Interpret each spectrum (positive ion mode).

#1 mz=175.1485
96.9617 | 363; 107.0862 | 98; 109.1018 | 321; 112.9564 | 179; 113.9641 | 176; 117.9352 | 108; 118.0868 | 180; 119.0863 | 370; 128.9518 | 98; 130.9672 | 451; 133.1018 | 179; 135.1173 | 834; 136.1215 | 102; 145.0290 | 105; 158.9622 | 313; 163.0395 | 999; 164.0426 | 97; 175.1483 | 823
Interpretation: Best ion formula, uncertain: C13H19+. Some main peaks are unassigned, so the spectrum may be mixed.

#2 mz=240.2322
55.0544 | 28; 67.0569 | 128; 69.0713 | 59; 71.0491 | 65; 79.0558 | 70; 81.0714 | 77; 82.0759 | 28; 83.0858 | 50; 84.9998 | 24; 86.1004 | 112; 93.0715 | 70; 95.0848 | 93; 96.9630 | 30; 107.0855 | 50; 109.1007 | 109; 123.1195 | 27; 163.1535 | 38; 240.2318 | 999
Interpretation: Ion C15H30NO+, likely [M+H]+ of C15H29NO; structure open.

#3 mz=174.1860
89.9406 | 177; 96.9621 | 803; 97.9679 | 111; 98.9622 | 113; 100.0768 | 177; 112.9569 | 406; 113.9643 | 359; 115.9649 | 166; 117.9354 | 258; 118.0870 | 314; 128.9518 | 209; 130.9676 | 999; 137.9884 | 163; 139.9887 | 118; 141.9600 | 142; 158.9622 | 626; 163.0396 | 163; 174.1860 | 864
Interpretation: No annotation.

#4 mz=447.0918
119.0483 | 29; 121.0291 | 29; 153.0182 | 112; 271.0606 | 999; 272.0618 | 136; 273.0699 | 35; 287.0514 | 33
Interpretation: [M+H]+ of C21H18O11; probably apigenin-7-O-glucuronide, O=C(O)C1OC(Oc2cc(O)c3c(=O)cc(-c4ccc(O)cc4)oc3c2)C(O)C(O)C1O or a near isomer. Likely class: Flavonoids. (p = 0.76).
Candidates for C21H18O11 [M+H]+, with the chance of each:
  apigenin-7-O-glucuronide, O=C(O)C1OC(Oc2cc(O)c3c(=O)cc(-c4ccc(O)cc4)oc3c2)C(O)C(O)C1O: 18%
  baicalin, O=C(O)C1OC(Oc2cc3oc(-c4ccccc4)cc(=O)c3c(O)c2O)C(O)C(O)C1O: 8%
  none of these: 74%
Peak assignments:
  153.0182 C7H5O4+
  271.0606 C15H11O5+

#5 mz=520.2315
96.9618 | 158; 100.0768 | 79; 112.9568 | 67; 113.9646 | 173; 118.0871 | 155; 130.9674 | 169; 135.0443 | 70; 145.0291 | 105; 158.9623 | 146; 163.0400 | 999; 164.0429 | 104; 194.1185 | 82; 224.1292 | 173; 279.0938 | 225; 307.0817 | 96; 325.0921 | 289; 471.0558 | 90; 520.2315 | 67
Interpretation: Fragments with one fitting formula: 118.0871 C5H12NO2+, 100.0768 C5H10NO+.

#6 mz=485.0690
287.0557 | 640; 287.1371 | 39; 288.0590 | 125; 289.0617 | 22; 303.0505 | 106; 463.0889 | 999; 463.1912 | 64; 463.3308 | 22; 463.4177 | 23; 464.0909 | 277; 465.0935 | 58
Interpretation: Best ion formula, uncertain: C21H18NaO12+. This scan alone may not settle the call. Some main peaks are unassigned, so the spectrum may be mixed.

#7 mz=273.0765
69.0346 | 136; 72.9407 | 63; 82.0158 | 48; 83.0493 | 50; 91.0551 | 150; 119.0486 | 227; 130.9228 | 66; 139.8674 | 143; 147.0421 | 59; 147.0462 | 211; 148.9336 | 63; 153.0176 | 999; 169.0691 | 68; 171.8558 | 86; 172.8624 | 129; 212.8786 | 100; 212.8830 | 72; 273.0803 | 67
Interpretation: Fragments with one fitting formula: 91.0551 C7H7+, 69.0346 C4H5O+. Possible markers: 91.0551 (benzyl or tropylium).

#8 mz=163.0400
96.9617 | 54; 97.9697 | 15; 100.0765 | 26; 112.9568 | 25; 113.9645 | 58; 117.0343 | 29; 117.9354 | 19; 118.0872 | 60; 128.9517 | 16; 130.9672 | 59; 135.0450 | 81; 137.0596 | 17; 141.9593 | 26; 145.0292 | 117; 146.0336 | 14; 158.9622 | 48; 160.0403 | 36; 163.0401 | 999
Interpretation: Ion C9H7O3+, likely [M+H]+ of C9H6O3; structure open.
